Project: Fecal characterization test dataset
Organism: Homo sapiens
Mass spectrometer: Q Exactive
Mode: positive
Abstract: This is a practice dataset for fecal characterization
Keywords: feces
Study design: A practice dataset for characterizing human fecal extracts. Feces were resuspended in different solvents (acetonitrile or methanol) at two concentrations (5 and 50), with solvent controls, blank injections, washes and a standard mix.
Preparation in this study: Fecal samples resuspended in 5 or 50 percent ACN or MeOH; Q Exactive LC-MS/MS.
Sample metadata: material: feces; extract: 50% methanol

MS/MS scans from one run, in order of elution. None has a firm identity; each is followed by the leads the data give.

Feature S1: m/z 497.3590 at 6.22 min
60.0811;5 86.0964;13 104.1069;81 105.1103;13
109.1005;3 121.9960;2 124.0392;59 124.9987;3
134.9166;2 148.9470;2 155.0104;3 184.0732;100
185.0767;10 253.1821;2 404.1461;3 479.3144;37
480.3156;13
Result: Low-mass fragments fit 124.0392 C6H6NO2+, 104.1069 C5H14NO+, 86.0964 C5H12N+. Commonly read as 104.1069 (choline), though other structures fit.

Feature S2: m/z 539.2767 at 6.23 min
81.0699;18[C6H9+] 98.9842;37[H4O4P+] 133.1009;9[C10H13+] 135.1171;8[C10H15+]
145.1005;20[C11H13+] 155.0101;100[C3H8O5P+] 159.1167;10[C12H15+] 171.1167;8[C13H15+]
185.1326;18[C14H17+] 211.1476;9[C16H19+] 213.1644;16[C16H21+] 227.1793;10[C17H23+]
269.2261;17[C20H29+] 293.2262;48[C22H29+] 311.2361;63[C22H31O+] 385.2712;23
497.3597;70 498.3630;39
Result: Tentatively the lipid LPG 22:6 (C28H45O9P, [M+H-H2O]+).

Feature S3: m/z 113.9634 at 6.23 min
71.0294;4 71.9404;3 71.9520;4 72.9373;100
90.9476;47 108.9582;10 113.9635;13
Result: Likely iron adduct ion: FeC2H4NO+.

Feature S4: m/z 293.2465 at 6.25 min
67.0545;62[C5H7+] 79.0543;17[C6H7+] 81.0700;93[C6H9+] 93.0698;18[C7H9+]
95.0855;100[C7H11+ loss of C12H22O2] 97.1011;14[C7H13+ loss of C12H20O2] 107.0855;26[C8H11+ loss of C11H22O2] 109.1011;60[C8H13+ loss of C11H20O2]
121.1011;20[C9H13+ loss of C10H20O2] 123.1167;30[C9H15+ loss of C10H18O2] 125.0960;14[C8H13O+ loss of C11H20O] 135.1167;13[C10H15+ loss of C9H18O2]
137.1324;13[C10H17+ loss of C9H16O2] 147.1167;14[C11H15+ loss of C8H18O2] 149.0960;26[C10H13O+ loss of C9H20O] 261.2207;15[C18H29O+ loss of CH4O]
275.2002;25 293.2480;23[C19H33O2+ (precursor)]
Result: Tentatively the lipid FA 18:3 methyl ester (C19H32O2, [M+H]+).

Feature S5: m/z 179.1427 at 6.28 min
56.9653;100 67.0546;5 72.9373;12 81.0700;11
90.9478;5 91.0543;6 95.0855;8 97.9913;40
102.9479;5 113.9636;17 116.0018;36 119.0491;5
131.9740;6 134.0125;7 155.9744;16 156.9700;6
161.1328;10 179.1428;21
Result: The ion is C12H19O+. A better scan would help confirm this. Some main peaks are unassigned, so the spectrum may be mixed.

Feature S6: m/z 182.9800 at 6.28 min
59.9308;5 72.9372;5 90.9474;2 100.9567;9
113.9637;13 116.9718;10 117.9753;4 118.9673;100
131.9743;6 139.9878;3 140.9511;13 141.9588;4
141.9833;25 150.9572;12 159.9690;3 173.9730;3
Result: Reads as inorganic or metal-containing ion.

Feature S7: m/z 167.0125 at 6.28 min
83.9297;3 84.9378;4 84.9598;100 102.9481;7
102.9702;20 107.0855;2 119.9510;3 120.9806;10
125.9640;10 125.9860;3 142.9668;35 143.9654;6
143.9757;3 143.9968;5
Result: Reads as inorganic or metal-containing ion.

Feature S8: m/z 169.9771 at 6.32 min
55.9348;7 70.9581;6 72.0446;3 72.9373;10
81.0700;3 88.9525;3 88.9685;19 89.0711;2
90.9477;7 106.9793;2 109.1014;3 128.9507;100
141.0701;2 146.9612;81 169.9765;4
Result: Reads as inorganic or metal-containing ion.

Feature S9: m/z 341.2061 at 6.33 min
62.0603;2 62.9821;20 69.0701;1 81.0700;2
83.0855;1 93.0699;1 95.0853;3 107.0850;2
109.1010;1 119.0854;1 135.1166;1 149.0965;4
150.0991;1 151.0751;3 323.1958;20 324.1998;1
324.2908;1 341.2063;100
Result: Mass differences fit H2O to 323.1958. Low-mass fragments fit 149.0965 C10H13O+, 135.1166 C10H15+, 109.1010 C8H13+, 107.0850 C8H11+, 95.0853 C7H11+, 93.0699 C7H9+, 81.0700 C6H9+, 62.0603 C2H8NO+.

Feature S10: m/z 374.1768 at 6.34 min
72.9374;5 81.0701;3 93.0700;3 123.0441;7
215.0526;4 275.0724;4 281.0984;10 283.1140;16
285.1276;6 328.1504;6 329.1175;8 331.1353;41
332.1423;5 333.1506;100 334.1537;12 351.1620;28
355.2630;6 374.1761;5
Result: Reads as metal adduct ion.

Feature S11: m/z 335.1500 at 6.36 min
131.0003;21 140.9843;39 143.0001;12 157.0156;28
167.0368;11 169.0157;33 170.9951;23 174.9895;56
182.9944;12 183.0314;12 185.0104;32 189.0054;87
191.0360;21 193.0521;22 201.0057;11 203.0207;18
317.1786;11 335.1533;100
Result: Likely nickel adduct ion: NiC16H27N3O+.

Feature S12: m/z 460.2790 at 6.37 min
120.9659;7 145.9979;8[C2H6NNaO3P+] 176.9923;42[C3H7NaO5P+] 195.0031;7[C3H9NaO6P+]
337.2705;3 399.2262;7[C19H37NaO5P+ loss of C2H7NO] 417.2372;100[C19H39NaO6P+ loss of C2H5N] 418.2404;8
460.2792;13[C21H44NNaO6P+ (precursor)]
Result: Tentatively the lipid LPE O-16:1 (C21H44NO6P, [M+Na]+).

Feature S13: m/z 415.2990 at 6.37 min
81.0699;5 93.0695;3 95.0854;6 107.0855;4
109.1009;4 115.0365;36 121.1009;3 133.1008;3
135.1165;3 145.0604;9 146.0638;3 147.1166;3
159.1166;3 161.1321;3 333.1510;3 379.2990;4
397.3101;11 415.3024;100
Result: Low-mass fragments fit 161.1321 C12H17+, 159.1166 C12H15+, 147.1166 C11H15+, 145.0604 C5H9N2O3+, 135.1165 C10H15+, 133.1008 C10H13+, 121.1009 C9H13+, 109.1009 C8H13+, 107.0855 C8H11+, 95.0854 C7H11+, 93.0695 C7H9+, 81.0699 C6H9+.

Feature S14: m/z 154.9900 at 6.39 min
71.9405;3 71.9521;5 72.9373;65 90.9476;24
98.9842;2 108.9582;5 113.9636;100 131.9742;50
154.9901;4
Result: Reads as inorganic or metal-containing ion.

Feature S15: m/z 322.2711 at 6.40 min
67.0546;6[C5H7+] 69.0701;13[C5H9+] 79.0546;5[C6H7+] 81.0700;22[C6H9+]
91.0542;8[C7H7+] 93.0699;8[C7H9+] 95.0856;8[C7H11+] 105.0697;7[C8H9+]
107.0853;6[C8H11+] 109.1013;8[C8H13+] 119.0857;7[C9H11+] 121.1010;5[C9H13+]
133.1011;6[C10H13+ loss of C10H23NO2] 179.1427;18[C12H19O+ loss of C8H17NO] 180.1465;4 262.2522;49[C18H32N+ loss of C2H4O2]
305.2483;5[C20H33O2+ loss of NH3] 322.2729;100[C20H36NO2+ (precursor)]
Result: Tentative composition C20H36NO2+.

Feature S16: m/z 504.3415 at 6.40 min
86.0965;23[C5H12N+] 104.1069;100[C5H14NO+] 105.1103;3 146.9816;7[C2H5NaO4P+]
445.2685;60[C21H43NaO6P+ loss of C3H9N] 446.2718;6 504.3423;11[C24H52NNaO6P+ (precursor)]
Result: Tentatively the lipid LPC O-16:0 (C24H52NO6P, [M+Na]+).

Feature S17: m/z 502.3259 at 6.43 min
86.0965;20[C5H12N+] 104.1069;100[C5H14NO+] 105.1102;2 146.9817;3
443.2528;48[C21H41NaO6P+ loss of C3H9N] 444.2562;5 502.3222;8[C24H50NNaO6P+ (precursor)]
Result: Likely formula C24H50NO6P ([M+Na]+, ion C24H50NNaO6P+). Likely class: Glycerophospholipids.

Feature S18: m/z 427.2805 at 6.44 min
69.0701;19[C5H9+] 81.0699;21[C6H9+] 85.0284;20[C4H5O2+] 95.0853;25[C7H11+]
107.0854;18[C8H11+] 109.1012;24[C8H13+] 119.0855;14[C9H11+] 121.1010;14[C9H13+]
133.1011;16[C10H13+] 147.1168;14[C11H15+] 149.0960;39[C10H13O+] 149.1328;14[C11H17+]
159.0766;22 161.1322;15[C12H17+] 165.0910;28[C10H13O2+] 166.0945;14
201.1637;29[C15H21+] 427.2836;100[C25H40NaO4+ (precursor)]
Result: [M+Na]+ of C25H40O4; probably methyl (3alpha)-3-hydroxy-12-oxocholan-24-oate, COC(=O)CCC(C)C1CCC2C3CCC4CC(O)CCC4(C)C3CC(=O)C12C or a near isomer. Another ion of the same compound would help confirm this.

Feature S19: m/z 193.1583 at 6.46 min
58.0656;15 67.0546;12[C5H7+ loss of C8H14O] 81.0700;24[C6H9+ loss of C7H12O] 91.0543;10[C7H7+ loss of C6H14O]
93.0699;21[C7H9+ loss of C6H12O] 95.0855;38[C7H11+ loss of C6H10O] 105.0698;15[C8H9+ loss of C5H12O] 107.0855;16[C8H11+ loss of C5H10O]
109.1012;25[C8H13+ loss of C5H8O] 111.9683;12 119.0855;26[C9H11+ loss of C4H10O] 133.1011;31[C10H13+ loss of C3H8O]
135.0440;49 135.1168;15[C10H15+ loss of C3H6O] 147.1168;17[C11H15+ loss of C2H6O] 149.1324;15[C11H17+ loss of C2H4O]
175.1481;81[C13H19+ loss of H2O] 193.1586;100[C13H21O+ (precursor)]
Result: Likely formula C13H20O ([M+H]+, ion C13H21O+).

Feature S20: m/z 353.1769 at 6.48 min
55.0548;2 55.9078;2 67.0545;3[C5H7+] 69.0699;3[C5H9+]
72.9372;5 81.0700;5[C6H9+] 85.9406;2 90.9475;5
95.0857;5[C7H11+] 121.1007;4[C9H13+] 279.1048;3 331.1350;12
333.1507;40 333.3693;2 335.1666;71[C19H27O3S+ loss of H2O] 336.1661;3
351.1619;4 353.1773;100[C19H29O4S+ (precursor)]
Result: Tentative composition C19H29O4S+. A better scan would help confirm this.

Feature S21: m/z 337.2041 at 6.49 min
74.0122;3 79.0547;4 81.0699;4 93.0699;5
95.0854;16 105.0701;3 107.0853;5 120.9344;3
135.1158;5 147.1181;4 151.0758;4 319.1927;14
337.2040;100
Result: Ranked ion formulas (unconfirmed): C16H33O5S+ (72% of fragment height). Low-mass fragments fit 107.0853 C8H11+, 105.0701 C8H9+, 95.0854 C7H11+, 93.0699 C7H9+, 81.0699 C6H9+, 79.0547 C6H7+.

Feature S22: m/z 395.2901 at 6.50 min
67.0544;7[C5H7+] 69.0702;6[C5H9+] 70.0288;8[C3H4NO+] 81.0702;14[C6H9+]
87.0554;45[C3H7N2O+] 88.0393;100[C3H6NO2+] 95.0855;20[C7H11+] 97.1012;5[C7H13+]
109.1012;16[C8H13+] 121.1009;7[C9H13+] 133.0607;79[C4H9N2O3+] 147.1173;6[C11H15+]
159.1168;6[C12H15+] 172.0489;8 247.1667;81 263.2352;6
335.1656;16 353.1787;6
Result: Tentatively the lipid FA 18:2 amide of asparagine (C22H38N2O4, [M+H]+).

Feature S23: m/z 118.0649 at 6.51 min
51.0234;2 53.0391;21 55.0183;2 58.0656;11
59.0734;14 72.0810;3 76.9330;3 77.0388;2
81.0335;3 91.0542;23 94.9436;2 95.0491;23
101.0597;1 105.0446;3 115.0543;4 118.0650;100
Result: The ion is C8H8N+.

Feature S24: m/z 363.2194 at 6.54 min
55.0183;13[C3H3O+] 57.0703;54[C4H9+] 71.0858;48[C5H11+] 73.0286;91[C3H5O2+]
77.0058;2 85.1013;30[C6H13+] 99.1167;3 105.0004;100[C3H5O2S+]
123.0108;3 177.0216;17[C6H9O4S+ loss of C12H26O] 195.0317;3
Result: Tentative composition C18H35O5S+.
Structure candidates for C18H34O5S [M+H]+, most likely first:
CCCCCCCCCCCCOC(=O)CCS(=O)CCC(=O)O (in silico) (17%)
not listed (83%)

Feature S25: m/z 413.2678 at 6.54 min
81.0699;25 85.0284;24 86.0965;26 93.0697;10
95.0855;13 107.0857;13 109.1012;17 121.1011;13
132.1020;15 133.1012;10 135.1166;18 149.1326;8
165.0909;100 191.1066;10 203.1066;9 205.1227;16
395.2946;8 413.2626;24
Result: Low-mass fragments fit 149.1326 C11H17+, 135.1166 C10H15+, 133.1012 C10H13+, 132.1020 C6H14NO2+, 121.1011 C9H13+, 109.1012 C8H13+, 107.0857 C8H11+, 95.0855 C7H11+, 93.0697 C7H9+, 86.0965 C5H12N+, 85.0284 C4H5O2+, 81.0699 C6H9+. Commonly read as 86.0965 (leucine or isoleucine immonium), though other structures fit.
